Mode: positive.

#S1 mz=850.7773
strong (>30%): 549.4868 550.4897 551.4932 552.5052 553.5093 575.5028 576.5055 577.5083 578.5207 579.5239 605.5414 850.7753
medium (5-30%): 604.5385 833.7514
Ion formula C53H102NO6+; adduct and structure open. What was isolated is the M+2 isotope of that ion. Retention 10.3 min.

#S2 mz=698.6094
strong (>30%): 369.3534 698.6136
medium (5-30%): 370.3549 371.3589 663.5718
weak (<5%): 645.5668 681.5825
Ion formula C45H80NO4+; adduct and structure open. This scan alone may not settle the call. Retention 8.8 min.

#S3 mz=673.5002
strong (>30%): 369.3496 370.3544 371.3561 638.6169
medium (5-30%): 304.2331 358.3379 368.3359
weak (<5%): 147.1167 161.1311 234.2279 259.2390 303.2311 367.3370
Reads as inorganic or metal-containing ion. This scan alone may not settle the call. Estimated probability 0.64. Retention 9.2 min.

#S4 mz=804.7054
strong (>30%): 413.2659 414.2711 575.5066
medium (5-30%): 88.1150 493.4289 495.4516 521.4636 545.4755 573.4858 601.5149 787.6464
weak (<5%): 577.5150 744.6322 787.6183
Ion formula probably C50H94NO6+. Retention 9.0 min.

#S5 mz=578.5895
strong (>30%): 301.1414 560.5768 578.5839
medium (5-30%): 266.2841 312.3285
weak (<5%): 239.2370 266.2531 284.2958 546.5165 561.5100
Ion formula probably C38H76NO2+. This scan alone may not settle the call. Estimated probability 0.69. Retention 8.1 min.
Peak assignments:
578.5839 = C38H76NO2+ precursor
560.5768 = C38H74NO+ (loss of H2O)
284.2958 = C18H38NO+
266.2841 = C18H36N+
Candidates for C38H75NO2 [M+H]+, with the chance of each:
N-[(E,2R)-1-hydroxyoctadec-4-en-2-yl]icosanamide, CCCCCCCCCCCCCC=CCC(CO)NC(=O)CCCCCCCCCCCCCCCCCCC: 0.18
N-[(E,2S,3R)-3-hydroxyoctadec-4-en-2-yl]icosanamide, CCCCCCCCCCCCCC=CC(O)C(C)NC(=O)CCCCCCCCCCCCCCCCCCC: 0.09
none of these: 0.73

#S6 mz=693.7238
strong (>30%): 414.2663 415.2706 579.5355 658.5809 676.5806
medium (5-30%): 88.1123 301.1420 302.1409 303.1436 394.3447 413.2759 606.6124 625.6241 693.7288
By mass alone: 88.1123 C5H14N+. Retention 8.6 min.

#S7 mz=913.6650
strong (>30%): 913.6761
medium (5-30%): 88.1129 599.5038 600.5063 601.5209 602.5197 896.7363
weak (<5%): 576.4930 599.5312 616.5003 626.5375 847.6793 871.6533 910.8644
Ion formula probably C57H94KO6+. Retention 9.7 min.
Peak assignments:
913.6761 = C57H94KO6+ precursor
871.6533 = C55H92KO5+ (loss of C2H2O)
847.6793 = C55H91O6+ (loss of C2H3K)
616.5003 = C41H69KO+•
602.5197 = C41H71K+•
601.5209 = C39H69O4+
600.5063 = C39H68O4+•
599.5038 = C39H67O4+

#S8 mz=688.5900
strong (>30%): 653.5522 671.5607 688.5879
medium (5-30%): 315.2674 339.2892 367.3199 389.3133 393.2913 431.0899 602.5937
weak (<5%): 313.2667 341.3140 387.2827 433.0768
Ion formula probably C43H78NO5+. Retention 8.1 min.
Peak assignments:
688.5879 = C43H78NO5+ precursor
671.5607 = C43H75O5+ (loss of NH3)
653.5522 = C43H73O4+ (loss of H2O + NH3)
367.3199 = C23H43O3+
339.2892 = C21H39O3+
315.2674 = C22H35O+

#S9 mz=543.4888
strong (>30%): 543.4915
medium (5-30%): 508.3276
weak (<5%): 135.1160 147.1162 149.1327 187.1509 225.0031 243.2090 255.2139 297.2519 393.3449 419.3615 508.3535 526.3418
By mass alone: 149.1327 C11H17+, 147.1162 C11H15+, 135.1160 C10H15+. Retention 9.7 min.

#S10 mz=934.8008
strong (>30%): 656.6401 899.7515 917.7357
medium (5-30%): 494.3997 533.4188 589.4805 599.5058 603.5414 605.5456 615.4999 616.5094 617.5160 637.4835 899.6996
Ion formula probably C57H106NO8+. What was isolated is the M+2 isotope of that ion. Retention 8.9 min.

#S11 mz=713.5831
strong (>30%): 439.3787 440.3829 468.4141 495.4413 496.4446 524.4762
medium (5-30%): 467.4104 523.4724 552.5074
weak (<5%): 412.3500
Formula candidates: C42H82O6P+ (score 0.47, explains 95%). Retention 9.4 min.

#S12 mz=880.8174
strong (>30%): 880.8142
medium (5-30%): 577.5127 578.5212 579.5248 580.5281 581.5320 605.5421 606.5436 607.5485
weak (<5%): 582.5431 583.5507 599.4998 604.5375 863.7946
Ion formula probably C55H108NO6+. What was isolated is the M+2 isotope of that ion. Estimated probability 0.56. Retention 10.6 min.

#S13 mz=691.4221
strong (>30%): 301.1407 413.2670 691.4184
C40H60NaO8+; most likely C40H60O8 as [M+Na]+. No structure assigned. Estimated probability 0.75. Retention 8.3 min.
Peak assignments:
691.4184 = C40H60NaO8+ precursor
301.1407 = C16H22NaO4+

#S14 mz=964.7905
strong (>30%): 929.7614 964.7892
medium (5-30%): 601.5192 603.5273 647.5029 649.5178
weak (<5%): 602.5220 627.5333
Ion formula probably C61H106NO7+. This scan alone may not settle the call. Estimated probability 0.52. Retention 9.2 min.
Peak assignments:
964.7892 = C61H106NO7+ precursor
929.7614 = C61H101O6+ (loss of H2O + NH3)
649.5178 = C43H69O4+
647.5029 = C43H67O4+
627.5333 = C41H71O4+
601.5192 = C39H69O4+

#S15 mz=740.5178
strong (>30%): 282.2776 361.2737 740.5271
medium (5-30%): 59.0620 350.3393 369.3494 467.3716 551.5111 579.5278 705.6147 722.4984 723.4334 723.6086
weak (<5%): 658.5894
Ion formula probably C41H75NO8P+. This scan alone may not settle the call. Estimated probability 0.73. Retention 8.4 min.
Peak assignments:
740.5271 = C41H75NO8P+ precursor
467.3716 = C28H51O5+
369.3494 = C27H45+
361.2737 = C23H37O3+
350.3393 = C23H44NO+
282.2776 = C18H36NO+
Candidates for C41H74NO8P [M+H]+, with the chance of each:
CCC=CCC=CCC=CCC=CCCCCCCC(=O)OCC(O)COP(=O)(O)OCCNC(=O)CCCCCCCCCCCCCCC: 0.33
none of these: 0.67

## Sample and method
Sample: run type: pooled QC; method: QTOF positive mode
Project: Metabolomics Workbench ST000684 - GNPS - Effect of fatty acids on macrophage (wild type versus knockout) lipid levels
Tags: Metabolomics Workbench, ST000684, MS analysis
